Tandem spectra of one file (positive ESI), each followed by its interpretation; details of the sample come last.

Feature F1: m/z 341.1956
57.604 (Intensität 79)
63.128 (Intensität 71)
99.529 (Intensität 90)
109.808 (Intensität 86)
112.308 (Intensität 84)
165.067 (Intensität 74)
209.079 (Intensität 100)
Tentative composition C18H29O6+. A better scan would help confirm this. Some main peaks are unassigned, so the spectrum may be mixed. The spectrum may be mixed. It comes off at 1.8 min. Collision energy 30.

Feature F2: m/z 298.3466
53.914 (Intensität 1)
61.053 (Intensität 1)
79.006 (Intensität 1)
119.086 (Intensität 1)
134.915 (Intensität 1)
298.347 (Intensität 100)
Tentative composition C20H44N+. A better scan would help confirm this. It comes off at 1.8 min. Collision energy 30.

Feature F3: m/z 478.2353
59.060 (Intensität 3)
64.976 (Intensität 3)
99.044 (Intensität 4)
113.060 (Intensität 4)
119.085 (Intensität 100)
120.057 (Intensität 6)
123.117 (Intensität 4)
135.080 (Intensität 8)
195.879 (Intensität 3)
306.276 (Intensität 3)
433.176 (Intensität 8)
Candidate ion formulas, none certain: C25H37NO6P+ 0.59; C26H37ClNO5+ 0.15. Under C25H37NO6P+: peaks explained: 433.176 C23H30O6P+, 135.080 C9H11O+, 119.085 C9H11+. It comes off at 1.8 min. Collision energy 30.

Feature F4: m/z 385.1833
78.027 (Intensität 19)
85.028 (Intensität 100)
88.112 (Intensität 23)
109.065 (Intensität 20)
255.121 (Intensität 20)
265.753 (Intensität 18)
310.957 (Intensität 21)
Low-mass fragments fit 109.065 C7H9O+, 85.028 C4H5O2+. The spectrum may be mixed. It comes off at 1.8 min. Collision energy 30.

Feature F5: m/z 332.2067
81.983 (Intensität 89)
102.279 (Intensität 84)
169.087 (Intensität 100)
Tentative composition C16H30NO6+. A better scan would help confirm this. Some main peaks are unassigned, so the spectrum may be mixed. It comes off at 1.8 min. Collision energy 30.

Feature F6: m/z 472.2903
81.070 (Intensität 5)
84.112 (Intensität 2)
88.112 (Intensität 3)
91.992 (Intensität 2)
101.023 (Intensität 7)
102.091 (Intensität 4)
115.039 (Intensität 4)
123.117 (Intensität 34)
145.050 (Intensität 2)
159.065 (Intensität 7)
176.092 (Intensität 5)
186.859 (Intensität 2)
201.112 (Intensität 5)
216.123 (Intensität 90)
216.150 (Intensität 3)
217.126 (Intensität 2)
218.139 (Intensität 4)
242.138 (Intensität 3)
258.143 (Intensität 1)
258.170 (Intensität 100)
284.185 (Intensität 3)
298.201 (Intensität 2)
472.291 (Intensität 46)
Candidate ion formulas, none certain: C24H42NO8+ 0.85. Under C24H42NO8+: main product ions: 258.170 C13H24NO4+, 218.139 C10H20NO4+, 216.123 C10H18NO4+, 201.112 C10H17O4+, 176.092 C7H14NO4+, 159.065 C7H11O4+, 123.117 C9H15+, 101.023 C4H5O3+, 81.070 C6H9+. It comes off at 1.8 min. Collision energy 30.

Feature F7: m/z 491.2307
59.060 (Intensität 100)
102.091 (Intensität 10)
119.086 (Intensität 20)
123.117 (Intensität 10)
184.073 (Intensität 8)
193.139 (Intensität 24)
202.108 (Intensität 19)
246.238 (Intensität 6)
Low-mass fragments fit 123.117 C9H15+, 119.086 C9H11+, 102.091 C5H12NO+, 59.060 C2H7N2+. It comes off at 1.8 min. Collision energy 30.

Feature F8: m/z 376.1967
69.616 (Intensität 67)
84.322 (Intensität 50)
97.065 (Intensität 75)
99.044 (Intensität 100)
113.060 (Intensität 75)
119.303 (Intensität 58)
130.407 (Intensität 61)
Tentative composition C17H30NO8+. A better scan would help confirm this. The spectrum may be mixed. It comes off at 1.8 min. Collision energy 30.
Peak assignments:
  97.065 C6H9O+
  99.044 C5H7O2+
  113.060 C6H9O2+

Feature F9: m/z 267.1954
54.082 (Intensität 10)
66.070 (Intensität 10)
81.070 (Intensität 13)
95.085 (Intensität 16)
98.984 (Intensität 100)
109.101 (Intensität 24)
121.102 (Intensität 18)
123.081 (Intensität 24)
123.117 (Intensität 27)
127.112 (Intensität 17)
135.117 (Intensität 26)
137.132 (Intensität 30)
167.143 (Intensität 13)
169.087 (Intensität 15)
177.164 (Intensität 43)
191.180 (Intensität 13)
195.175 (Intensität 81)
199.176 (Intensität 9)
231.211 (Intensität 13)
Ion formula C16H27O3+; adduct and structure open. The spectrum may be mixed. It comes off at 1.8 min. Collision energy 30.
Peak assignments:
  81.070 C6H9+
  95.085 C7H11+
  109.101 C8H13+
  121.102 C9H13+
  123.081 C8H11O+
  123.117 C9H15+
  127.112 C8H15O+
  135.117 C10H15+
  137.132 C10H17+
  167.143 C11H19O+
  177.164 C13H21+ loss of C3H6O3
  191.180 C14H23+ loss of C2H4O3
  195.175 C13H23O+ loss of C3H4O2

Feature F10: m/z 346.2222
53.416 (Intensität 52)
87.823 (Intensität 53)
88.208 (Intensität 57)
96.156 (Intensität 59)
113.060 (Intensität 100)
Ion formula C17H32NO6+; adduct and structure open. A better scan would help confirm this. Some main peaks are unassigned, so the spectrum may be mixed. It comes off at 1.8 min. Collision energy 30.

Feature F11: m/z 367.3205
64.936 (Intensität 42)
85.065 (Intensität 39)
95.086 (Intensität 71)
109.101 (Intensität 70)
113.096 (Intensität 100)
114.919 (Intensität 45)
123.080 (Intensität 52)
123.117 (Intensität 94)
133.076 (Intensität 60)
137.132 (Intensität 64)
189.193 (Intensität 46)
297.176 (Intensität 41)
Tentative composition C23H43O3+. A better scan would help confirm this. The spectrum may be mixed. It comes off at 1.8 min. Collision energy 30.
Peak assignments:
  85.065 C5H9O+
  95.086 C7H11+
  109.101 C8H13+
  113.096 C7H13O+
  123.080 C8H11O+
  123.117 C9H15+
  137.132 C10H17+

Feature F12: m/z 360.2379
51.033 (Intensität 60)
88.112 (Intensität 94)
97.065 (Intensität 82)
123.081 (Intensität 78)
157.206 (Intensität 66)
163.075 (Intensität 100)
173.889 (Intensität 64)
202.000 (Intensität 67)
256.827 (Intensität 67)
Tentative composition C18H34NO6+. The spectrum may be mixed. It comes off at 1.8 min. Collision energy 30.
Peak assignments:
  88.112 C5H14N+
  97.065 C6H9O+
  123.081 C8H11O+
  163.075 C10H11O2+

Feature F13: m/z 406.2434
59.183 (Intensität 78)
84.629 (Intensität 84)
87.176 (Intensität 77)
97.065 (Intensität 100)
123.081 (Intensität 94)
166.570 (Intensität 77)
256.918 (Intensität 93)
Tentative composition C19H36NO8+. A better scan would help confirm this. Some main peaks are unassigned, so the spectrum may be mixed. It comes off at 1.8 min. Collision energy 30.

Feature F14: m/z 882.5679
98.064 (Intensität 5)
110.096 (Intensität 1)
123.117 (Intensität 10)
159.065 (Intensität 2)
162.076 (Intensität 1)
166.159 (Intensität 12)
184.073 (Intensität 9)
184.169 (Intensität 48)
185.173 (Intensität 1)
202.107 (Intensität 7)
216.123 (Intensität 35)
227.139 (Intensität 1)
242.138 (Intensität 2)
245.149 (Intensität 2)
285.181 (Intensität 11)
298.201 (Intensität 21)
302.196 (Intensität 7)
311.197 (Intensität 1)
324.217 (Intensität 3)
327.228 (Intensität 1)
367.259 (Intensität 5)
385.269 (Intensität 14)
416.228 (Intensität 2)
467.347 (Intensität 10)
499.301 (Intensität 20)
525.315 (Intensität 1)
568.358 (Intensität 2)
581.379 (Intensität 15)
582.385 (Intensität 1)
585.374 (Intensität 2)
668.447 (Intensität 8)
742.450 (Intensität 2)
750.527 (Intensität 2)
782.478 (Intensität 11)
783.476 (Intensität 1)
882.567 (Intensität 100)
Low-mass fragments fit 166.159 C11H20N+, 123.117 C9H15+. It comes off at 1.8 min. Collision energy 30.

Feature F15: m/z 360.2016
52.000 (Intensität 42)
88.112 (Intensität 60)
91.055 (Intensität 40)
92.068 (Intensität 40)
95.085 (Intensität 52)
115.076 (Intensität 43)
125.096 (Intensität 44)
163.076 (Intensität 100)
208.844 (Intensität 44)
Tentative composition C17H30NO7+. A better scan would help confirm this. The spectrum may be mixed. It comes off at 1.8 min. Collision energy 30.
Peak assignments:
  88.112 C5H14N+
  91.055 C7H7+
  95.085 C7H11+
  115.076 C6H11O2+
  125.096 C8H13O+
  163.076 C10H11O2+

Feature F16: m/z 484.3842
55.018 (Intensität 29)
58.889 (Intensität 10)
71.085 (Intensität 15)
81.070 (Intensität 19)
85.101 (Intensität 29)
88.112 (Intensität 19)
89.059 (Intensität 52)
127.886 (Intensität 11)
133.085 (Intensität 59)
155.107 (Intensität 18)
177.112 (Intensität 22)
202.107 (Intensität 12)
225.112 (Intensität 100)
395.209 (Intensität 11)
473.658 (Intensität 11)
Tentative composition C24H54NO8+. The spectrum may be mixed. It comes off at 1.8 min. Collision energy 30.
Candidates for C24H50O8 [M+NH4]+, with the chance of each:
  CCCCCCCCCCOCCOCCOCCOCCOCCOCCOCCO 46%
  none of these 54%
Peak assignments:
  55.018 C3H3O+
  71.085 C5H11+
  81.070 C6H9+
  85.101 C6H13+
  89.059 C4H9O2+
  133.085 C6H13O3+
  155.107 C9H15O2+
  177.112 C8H17O4+
  202.107 C9H16NO4+
  225.112 C12H17O4+

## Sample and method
Organism or sample type: Caenorhabditis elegans
Mass spectrometer: Thermo Orbitrap ID-X Tribrid
Medium: NGM plates with OP50, 51 mM NaCl
Genotype: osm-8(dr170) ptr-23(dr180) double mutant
Time: day 1 adult
Method: positive mode lipidomics, C18
Material: whole worms (day 1 adults)
Sample: sample source: C.Elegans tissue
Dataset: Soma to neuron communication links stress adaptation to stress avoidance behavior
